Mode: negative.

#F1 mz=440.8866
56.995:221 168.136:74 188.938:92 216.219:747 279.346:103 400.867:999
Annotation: Likely inorganic or metal-containing ion. A better scan would help confirm this. (p = 0.78) The spectrum may be mixed. It comes off at 1459 s. CE 40.

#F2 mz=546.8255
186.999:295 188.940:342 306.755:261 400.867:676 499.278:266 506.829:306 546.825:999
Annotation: Likely inorganic or metal-containing ion. (p = 0.65). It comes off at 1461 s. CE 40.

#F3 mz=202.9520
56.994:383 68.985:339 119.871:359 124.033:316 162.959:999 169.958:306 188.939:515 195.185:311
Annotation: Likely inorganic or metal-containing ion. (p = 0.65). It comes off at 1463 s. CE 40.

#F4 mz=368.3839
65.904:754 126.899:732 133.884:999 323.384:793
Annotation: Likely multiply charged ion. Another ion of the same compound would help confirm this. (p = 0.90) The spectrum may be mixed. It comes off at 1467 s. CE 40.

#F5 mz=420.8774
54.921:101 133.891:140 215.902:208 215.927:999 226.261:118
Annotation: Likely inorganic or metal-containing ion. (p = 0.65). It comes off at 1467 s. CE 40.

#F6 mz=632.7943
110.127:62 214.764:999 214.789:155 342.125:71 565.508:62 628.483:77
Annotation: Likely inorganic or metal-containing ion. (p = 0.65). It comes off at 1470 s. CE 40.

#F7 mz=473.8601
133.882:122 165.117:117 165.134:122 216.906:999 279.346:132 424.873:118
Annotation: Likely inorganic or metal-containing ion. (p = 0.65). It comes off at 1471 s. CE 40.

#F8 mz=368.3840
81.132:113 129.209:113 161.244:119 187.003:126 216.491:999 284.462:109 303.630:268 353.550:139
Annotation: Likely multiply charged ion. Another ion of the same compound would help confirm this. (p = 0.90) The spectrum may be mixed. It comes off at 1473 s. CE 40.

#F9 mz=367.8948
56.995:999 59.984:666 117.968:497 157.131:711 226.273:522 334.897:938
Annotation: Likely inorganic or metal-containing ion. A better scan would help confirm this. (p = 0.78) The spectrum may be mixed. It comes off at 1482 s. CE 40.

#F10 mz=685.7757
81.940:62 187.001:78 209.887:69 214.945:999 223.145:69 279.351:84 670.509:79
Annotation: Likely inorganic or metal-containing ion. (p = 0.65). It comes off at 1484 s. CE 40.

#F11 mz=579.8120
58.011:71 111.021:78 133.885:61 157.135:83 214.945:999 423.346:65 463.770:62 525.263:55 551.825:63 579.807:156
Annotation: Formula: undetermined. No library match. It comes off at 1484 s. CE 40.

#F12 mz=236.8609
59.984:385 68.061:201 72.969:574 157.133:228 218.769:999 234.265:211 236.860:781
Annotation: Likely inorganic or metal-containing ion. (p = 0.80). It comes off at 1536 s. CE 40.

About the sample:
Acquired on: Thermo Q Exactive Orbitrap
Preparation in this study: DMEM plus 10% FBS, with or without 0.2 mM hydrogen peroxide for 30 min, frozen, extracted with methanol plus amino acid internal standards, dried, reconstituted. ZIC-pHILIC column, Q Exactive Orbitrap.
Sample: run type: medium control; material: DMEM with 10% fetal bovine serum; chromatography: HILIC; SeQuant ZIC-pHILIC 5um polymer, 150x2.1mm; group: DON
Title: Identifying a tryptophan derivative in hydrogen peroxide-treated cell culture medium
